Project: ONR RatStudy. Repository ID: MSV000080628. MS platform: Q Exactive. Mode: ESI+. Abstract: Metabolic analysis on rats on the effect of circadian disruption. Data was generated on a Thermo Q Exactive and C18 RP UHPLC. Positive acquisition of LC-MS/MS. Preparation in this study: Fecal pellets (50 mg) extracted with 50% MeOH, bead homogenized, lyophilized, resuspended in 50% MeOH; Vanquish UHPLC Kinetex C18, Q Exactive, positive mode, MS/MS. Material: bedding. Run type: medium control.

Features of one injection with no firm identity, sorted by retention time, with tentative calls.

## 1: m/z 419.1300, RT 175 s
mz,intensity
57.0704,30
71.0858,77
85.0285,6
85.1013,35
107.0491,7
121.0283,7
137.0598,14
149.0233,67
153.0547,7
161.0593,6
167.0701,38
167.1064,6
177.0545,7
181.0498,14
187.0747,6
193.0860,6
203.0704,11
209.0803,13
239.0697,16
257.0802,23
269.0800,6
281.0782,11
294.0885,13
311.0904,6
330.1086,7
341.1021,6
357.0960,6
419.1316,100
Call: Reads as calcium adduct ion (CaC16H29NO7S+).

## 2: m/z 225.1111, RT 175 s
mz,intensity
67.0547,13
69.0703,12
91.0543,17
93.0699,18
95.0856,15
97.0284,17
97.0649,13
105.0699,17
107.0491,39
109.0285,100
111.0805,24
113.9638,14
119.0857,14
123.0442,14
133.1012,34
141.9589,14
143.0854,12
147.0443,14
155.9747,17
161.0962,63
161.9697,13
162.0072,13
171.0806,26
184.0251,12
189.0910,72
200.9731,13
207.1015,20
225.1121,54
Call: Likely formula C12H16O4 ([M+H]+, ion C12H17O4+).
Fragment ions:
- 67.0547 C5H7+
- 69.0703 C5H9+
- 91.0543 C7H7+
- 93.0699 C7H9+
- 95.0856 C7H11+
- 97.0284 C5H5O2+
- 97.0649 C6H9O+
- 105.0699 C8H9+
- 107.0491 C7H7O+
- 109.0285 C6H5O2+
- 111.0805 C7H11O+
- 119.0857 C9H11+
- 123.0442 C7H7O2+
- 133.1012 C10H13+ (loss of C2H4O4)
- 143.0854 C11H11+ (loss of CH6O4)
- 147.0443 C9H7O2+ (loss of C3H10O2)
- 161.0962 C11H13O+ (loss of CH2O2 + H2O)
- 171.0806 C12H11O+ (loss of 3 H2O)
- 189.0910 C12H13O2+ (loss of 2 H2O)
- 207.1015 C12H15O3+ (loss of H2O)
- 225.1121 C12H17O4+ precursor
Possible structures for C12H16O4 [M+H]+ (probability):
- 7-(2,5-dioxocyclopent-3-en-1-yl)heptanoic acid, O=C(O)CCCCCCC1C(=O)C=CC1=O 0.37
- not listed 0.63

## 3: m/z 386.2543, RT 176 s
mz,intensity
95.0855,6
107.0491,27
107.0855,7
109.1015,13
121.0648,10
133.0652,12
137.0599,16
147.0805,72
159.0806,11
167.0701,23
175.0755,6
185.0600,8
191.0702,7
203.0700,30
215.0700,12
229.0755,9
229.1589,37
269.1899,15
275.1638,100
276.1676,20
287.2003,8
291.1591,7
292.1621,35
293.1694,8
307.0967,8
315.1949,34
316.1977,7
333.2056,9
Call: Likely formula C20H32O6 ([M+NH4]+, ion C20H36NO6+).
Fragment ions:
- 95.0855 C7H11+
- 107.0491 C7H7O+
- 107.0855 C8H11+
- 109.1015 C8H13+
- 121.0648 C8H9O+
- 133.0652 C9H9O+
- 137.0599 C8H9O2+
- 147.0805 C10H11O+
- 159.0806 C11H11O+
- 167.0701 C9H11O3+
- 175.0755 C11H11O2+
- 185.0600 C12H9O2+
- 191.0702 C11H11O3+
- 203.0700 C12H11O3+
- 269.1899 C19H25O+
- 275.1638 C17H23O3+
- 287.2003 C19H27O2+ (loss of CH9NO4)
- 291.1591 C17H23O4+ (loss of C3H13NO2)
- 315.1949 C20H27O3+ (loss of H9NO3)
- 333.2056 C20H29O4+ (loss of 2 H2O + NH3)

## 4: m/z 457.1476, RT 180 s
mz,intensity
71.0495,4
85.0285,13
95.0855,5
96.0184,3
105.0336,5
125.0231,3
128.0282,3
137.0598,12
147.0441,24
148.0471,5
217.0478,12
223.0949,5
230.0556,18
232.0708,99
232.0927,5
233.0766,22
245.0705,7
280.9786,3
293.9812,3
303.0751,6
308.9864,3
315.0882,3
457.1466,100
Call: Ion formula probably C22H26NaO9+.
Fragment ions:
- 71.0495 C4H7O+
- 85.0285 C4H5O2+
- 95.0855 C7H11+
- 105.0336 C7H5O+
- 137.0598 C8H9O2+
- 147.0441 C9H7O2+
- 217.0478 C10H10NaO4+
- 223.0949 C10H16NaO4+
- 230.0556 C11H11NaO4+•
- 232.0708 C11H13NaO4+•
- 457.1466 C22H26NaO9+ precursor

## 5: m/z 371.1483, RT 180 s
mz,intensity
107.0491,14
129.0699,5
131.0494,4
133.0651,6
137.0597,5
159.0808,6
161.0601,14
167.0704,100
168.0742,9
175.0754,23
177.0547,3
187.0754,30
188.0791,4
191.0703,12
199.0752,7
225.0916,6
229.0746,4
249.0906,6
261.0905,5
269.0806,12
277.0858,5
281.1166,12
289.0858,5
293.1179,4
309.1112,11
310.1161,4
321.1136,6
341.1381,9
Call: Ion formula probably C21H23O6+.
Fragment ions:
- 107.0491 C7H7O+
- 129.0699 C10H9+
- 133.0651 C9H9O+
- 137.0597 C8H9O2+
- 159.0808 C11H11O+
- 161.0601 C10H9O2+
- 167.0704 C9H11O3+
- 175.0754 C11H11O2+
- 187.0754 C12H11O2+
- 191.0703 C11H11O3+
- 199.0752 C13H11O2+
- 225.0916 C15H13O2+
- 249.0906 C17H13O2+
- 261.0905 C18H13O2+
- 269.0806 C16H13O4+
- 277.0858 C18H13O3+ (loss of C3H10O3)
- 281.1166 C18H17O3+ (loss of C3H6O3)
- 289.0858 C19H13O3+ (loss of C2H10O3)
- 309.1112 C19H17O4+ (loss of C2H6O2)
- 321.1136 C20H17O4+ (loss of CH6O2)
- 341.1381 C20H21O5+ (loss of CH2O)
Possible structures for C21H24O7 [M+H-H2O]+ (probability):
- Simulanol, COc1cc(C2Oc3c(OC)cc(C=CCO)cc3C2CO)cc(OC)c1O 0.20
- not listed 0.80

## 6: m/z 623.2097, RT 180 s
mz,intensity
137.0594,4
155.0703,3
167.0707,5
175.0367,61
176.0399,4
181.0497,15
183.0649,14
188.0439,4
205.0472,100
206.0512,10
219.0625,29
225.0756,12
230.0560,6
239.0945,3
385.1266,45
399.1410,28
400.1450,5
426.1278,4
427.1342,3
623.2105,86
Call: Ion formula probably C31H36NaO12+.
Fragment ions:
- 167.0707 C9H11O3+
- 175.0367 C8H8NaO3+
- 181.0497 C9H9O4+
- 183.0649 C9H11O4+
- 205.0472 C9H10NaO4+
- 219.0625 C10H12NaO4+
- 225.0756 C11H13O5+
- 399.1410 C20H24NaO7+
- 623.2105 C31H36NaO12+ precursor

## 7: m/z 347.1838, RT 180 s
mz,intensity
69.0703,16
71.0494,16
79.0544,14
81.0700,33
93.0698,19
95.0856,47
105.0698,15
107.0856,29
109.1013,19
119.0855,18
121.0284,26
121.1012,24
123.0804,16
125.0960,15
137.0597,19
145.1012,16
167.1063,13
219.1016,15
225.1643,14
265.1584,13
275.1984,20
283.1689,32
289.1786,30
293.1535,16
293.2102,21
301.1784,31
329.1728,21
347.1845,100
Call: Ion formula probably C20H27O5+.
Fragment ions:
- 69.0703 C5H9+
- 71.0494 C4H7O+
- 79.0544 C6H7+
- 81.0700 C6H9+
- 93.0698 C7H9+
- 95.0856 C7H11+
- 105.0698 C8H9+
- 107.0856 C8H11+
- 109.1013 C8H13+
- 119.0855 C9H11+
- 121.0284 C7H5O2+
- 121.1012 C9H13+
- 123.0804 C8H11O+
- 125.0960 C8H13O+
- 137.0597 C8H9O2+
- 145.1012 C11H13+
- 167.1063 C10H15O2+
- 219.1016 C13H15O3+
- 225.1643 C17H21+
- 265.1584 C19H21O+ (loss of CH6O4)
- 283.1689 C19H23O2+ (loss of CH2O2 + H2O)
- 289.1786 C18H25O3+ (loss of C2H2O2)
- 293.1535 C20H21O2+ (loss of 3 H2O)
- 301.1784 C19H25O3+ (loss of CH2O2)
- 329.1728 C20H25O4+ (loss of H2O)
- 347.1845 C20H27O5+ precursor

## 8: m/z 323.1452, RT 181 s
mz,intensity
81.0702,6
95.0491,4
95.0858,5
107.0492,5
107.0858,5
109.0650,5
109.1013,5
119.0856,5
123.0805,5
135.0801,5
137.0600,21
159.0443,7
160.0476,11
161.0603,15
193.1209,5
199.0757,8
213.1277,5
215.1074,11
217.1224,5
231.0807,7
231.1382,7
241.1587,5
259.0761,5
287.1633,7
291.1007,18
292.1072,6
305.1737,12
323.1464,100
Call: Ion formula probably C15H24NaO6+. Another ion of the same compound would help confirm this.
Fragment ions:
- 81.0702 C6H9+
- 95.0491 C6H7O+
- 95.0858 C7H11+
- 107.0492 C7H7O+
- 107.0858 C8H11+
- 109.0650 C7H9O+
- 109.1013 C8H13+
- 119.0856 C9H11+
- 123.0805 C8H11O+
- 135.0801 C9H11O+
- 137.0600 C8H9O2+
- 159.0443 C10H7O2+
- 161.0603 C10H9O2+
- 193.1209 C10H18NaO2+
- 199.0757 C13H11O2+
- 215.1074 C14H15O2+
- 217.1224 C14H17O2+
- 231.1382 C15H19O2+ (loss of H5NaO4)
- 323.1464 C15H24NaO6+ precursor

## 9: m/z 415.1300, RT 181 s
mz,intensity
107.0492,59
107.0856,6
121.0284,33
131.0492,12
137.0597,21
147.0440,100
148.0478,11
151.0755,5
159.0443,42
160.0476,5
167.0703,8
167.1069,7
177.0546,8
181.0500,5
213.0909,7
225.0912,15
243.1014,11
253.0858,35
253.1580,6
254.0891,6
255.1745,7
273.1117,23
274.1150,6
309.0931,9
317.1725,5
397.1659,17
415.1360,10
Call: Reads as calcium adduct ion (CaC17H28N2O5Cl+).

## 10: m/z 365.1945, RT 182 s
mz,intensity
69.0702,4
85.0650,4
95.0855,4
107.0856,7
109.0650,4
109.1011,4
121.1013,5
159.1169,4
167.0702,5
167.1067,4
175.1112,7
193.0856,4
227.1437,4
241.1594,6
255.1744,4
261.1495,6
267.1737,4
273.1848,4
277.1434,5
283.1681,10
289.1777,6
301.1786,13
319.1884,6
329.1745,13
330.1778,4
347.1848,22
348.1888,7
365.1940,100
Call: Likely formula C20H28O6 ([M+H]+, ion C20H29O6+).
Fragment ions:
- 69.0702 C5H9+
- 85.0650 C5H9O+
- 95.0855 C7H11+
- 107.0856 C8H11+
- 109.0650 C7H9O+
- 109.1011 C8H13+
- 121.1013 C9H13+
- 159.1169 C12H15+
- 167.0702 C9H11O3+
- 167.1067 C10H15O2+
- 175.1112 C12H15O+
- 193.0856 C11H13O3+
- 227.1437 C16H19O+
- 241.1594 C17H21O+
- 255.1744 C18H23O+
- 261.1495 C16H21O3+
- 267.1737 C19H23O+ (loss of CH6O5)
- 273.1848 C18H25O2+ (loss of C2H4O4)
- 277.1434 C16H21O4+ (loss of C4H8O2)
- 283.1681 C19H23O2+ (loss of CH6O4)
- 301.1786 C19H25O3+ (loss of CH2O2 + H2O)
- 319.1884 C19H27O4+ (loss of CH2O2)
- 329.1745 C20H25O4+ (loss of 2 H2O)
- 347.1848 C20H27O5+ (loss of H2O)
- 365.1940 C20H29O6+ precursor

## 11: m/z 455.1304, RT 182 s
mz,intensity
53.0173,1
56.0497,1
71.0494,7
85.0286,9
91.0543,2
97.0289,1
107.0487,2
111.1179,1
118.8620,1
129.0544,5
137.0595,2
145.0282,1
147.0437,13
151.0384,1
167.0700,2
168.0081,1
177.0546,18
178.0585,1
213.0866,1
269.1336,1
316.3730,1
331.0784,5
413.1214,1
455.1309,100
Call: Likely formula C22H24O9 ([M+Na]+, ion C22H24NaO9+).
Fragment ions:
- 71.0494 C4H7O+
- 85.0286 C4H5O2+
- 91.0543 C7H7+
- 97.0289 C5H5O2+
- 107.0487 C7H7O+
- 111.1179 C8H15+
- 129.0544 C6H9O3+
- 137.0595 C8H9O2+
- 145.0282 C9H5O2+
- 147.0437 C9H7O2+
- 151.0384 C8H7O3+
- 167.0700 C9H11O3+
- 177.0546 C10H9O3+
- 269.1336 C21H17+
- 331.0784 C15H16NaO7+
- 413.1214 C20H22NaO8+ (loss of C2H2O)
- 455.1309 C22H24NaO9+ precursor

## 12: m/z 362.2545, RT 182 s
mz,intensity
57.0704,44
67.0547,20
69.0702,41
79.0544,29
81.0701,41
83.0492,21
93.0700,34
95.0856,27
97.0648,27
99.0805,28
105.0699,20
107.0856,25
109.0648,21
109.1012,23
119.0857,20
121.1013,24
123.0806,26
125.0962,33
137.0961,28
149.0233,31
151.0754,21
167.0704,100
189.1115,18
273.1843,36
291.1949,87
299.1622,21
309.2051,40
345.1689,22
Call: Tentatively delta14-9-PhytoF, CCC(O)C=CC(O)C1CC(O)C(CCCCCCCC(=O)O)O1 or a related isomer (C18H32O6, [M+NH4]+).
Fragment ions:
- 57.0704 C4H9+
- 67.0547 C5H7+
- 69.0702 C5H9+
- 79.0544 C6H7+
- 81.0701 C6H9+
- 83.0492 C5H7O+
- 93.0700 C7H9+
- 95.0856 C7H11+
- 97.0648 C6H9O+
- 99.0805 C6H11O+
- 105.0699 C8H9+
- 107.0856 C8H11+
- 109.0648 C7H9O+
- 109.1012 C8H13+
- 119.0857 C9H11+
- 121.1013 C9H13+
- 123.0806 C8H11O+
- 125.0962 C8H13O+
- 137.0961 C9H13O+
- 149.0233 C8H5O3+
- 151.0754 C9H11O2+
- 167.0704 C9H11O3+
- 189.1115 C9H17O4+
- 273.1843 C18H25O2+ (loss of H11NO4)
- 291.1949 C18H27O3+ (loss of H9NO3)
- 309.2051 C18H29O4+ (loss of 2 H2O + NH3)

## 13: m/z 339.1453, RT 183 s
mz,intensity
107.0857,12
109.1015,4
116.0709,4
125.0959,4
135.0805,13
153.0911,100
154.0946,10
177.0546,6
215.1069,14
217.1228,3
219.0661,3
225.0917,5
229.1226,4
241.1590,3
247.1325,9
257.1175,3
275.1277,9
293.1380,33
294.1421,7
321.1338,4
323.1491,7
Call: Likely formula C17H22O7 ([M+H]+, ion C17H23O7+).
Fragment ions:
- 107.0857 C8H11+
- 109.1015 C8H13+
- 125.0959 C8H13O+
- 135.0805 C9H11O+
- 153.0911 C9H13O2+
- 177.0546 C10H9O3+
- 215.1069 C14H15O2+
- 225.0917 C15H13O2+
- 229.1226 C15H17O2+
- 247.1325 C15H19O3+ (loss of C2H4O4)
- 275.1277 C16H19O4+ (loss of CH2O2 + H2O)
- 293.1380 C16H21O5+ (loss of CH2O2)

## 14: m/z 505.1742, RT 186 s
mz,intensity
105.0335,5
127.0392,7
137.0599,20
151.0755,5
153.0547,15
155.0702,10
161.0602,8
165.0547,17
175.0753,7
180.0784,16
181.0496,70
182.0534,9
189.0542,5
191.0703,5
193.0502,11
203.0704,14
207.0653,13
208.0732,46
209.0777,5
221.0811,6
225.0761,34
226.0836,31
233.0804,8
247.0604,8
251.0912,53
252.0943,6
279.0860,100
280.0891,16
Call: Ion formula probably C25H29O11+.
Fragment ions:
- 105.0335 C7H5O+
- 127.0392 C6H7O3+
- 137.0599 C8H9O2+
- 151.0755 C9H11O2+
- 153.0547 C8H9O3+
- 155.0702 C8H11O3+
- 161.0602 C10H9O2+
- 165.0547 C9H9O3+
- 175.0753 C11H11O2+
- 180.0784 C10H12O3+•
- 181.0496 C9H9O4+
- 189.0542 C11H9O3+
- 191.0703 C11H11O3+
- 193.0502 C10H9O4+
- 203.0704 C12H11O3+
- 207.0653 C11H11O4+
- 208.0732 C11H12O4+•
- 221.0811 C12H13O4+
- 225.0761 C11H13O5+
- 226.0836 C11H14O5+•
- 233.0804 C13H13O4+
- 247.0604 C13H11O5+
- 251.0912 C13H15O5+
- 279.0860 C14H15O6+

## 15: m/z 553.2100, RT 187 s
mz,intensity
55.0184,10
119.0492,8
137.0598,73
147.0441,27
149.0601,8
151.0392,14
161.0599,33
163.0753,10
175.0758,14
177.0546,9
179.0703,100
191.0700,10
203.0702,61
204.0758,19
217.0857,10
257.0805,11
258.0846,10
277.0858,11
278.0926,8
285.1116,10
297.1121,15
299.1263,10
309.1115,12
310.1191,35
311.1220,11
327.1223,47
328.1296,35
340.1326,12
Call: Ion formula probably C30H33O10+.
Fragment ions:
- 55.0184 C3H3O+
- 119.0492 C8H7O+
- 137.0598 C8H9O2+
- 147.0441 C9H7O2+
- 149.0601 C9H9O2+
- 151.0392 C8H7O3+
- 161.0599 C10H9O2+
- 163.0753 C10H11O2+
- 175.0758 C11H11O2+
- 177.0546 C10H9O3+
- 179.0703 C10H11O3+
- 191.0700 C11H11O3+
- 203.0702 C12H11O3+
- 217.0857 C13H13O3+
- 257.0805 C15H13O4+
- 277.0858 C18H13O3+
- 285.1116 C17H17O4+
- 297.1121 C18H17O4+
- 299.1263 C18H19O4+
- 309.1115 C19H17O4+
- 310.1191 C19H18O4+•
- 327.1223 C19H19O5+
- 328.1296 C19H20O5+•
- 340.1326 C20H20O5+•
